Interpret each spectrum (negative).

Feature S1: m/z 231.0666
strong (>30%): 143.0502 [C10H7O- (loss of C3H4O3)]
weak (<5%): 184.9504
Result: Ion C13H11O4-, likely [M-H]- of C13H12O4; structure open. Collision energy 25.

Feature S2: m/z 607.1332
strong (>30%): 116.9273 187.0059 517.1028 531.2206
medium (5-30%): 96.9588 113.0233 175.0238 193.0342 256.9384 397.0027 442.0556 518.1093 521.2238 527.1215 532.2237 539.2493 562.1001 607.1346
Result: Tentative composition C27H27O16-. Some main peaks are unassigned, so the spectrum may be mixed. Collision energy 25.

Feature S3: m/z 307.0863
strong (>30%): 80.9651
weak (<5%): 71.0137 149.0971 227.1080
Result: Tentative formulas, best first: C12H19O7S-, score 0.36; C13H15N4O3S-, score 0.13. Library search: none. Collision energy 40.

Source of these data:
Species named by the depositors: Homo sapiens
Dataset: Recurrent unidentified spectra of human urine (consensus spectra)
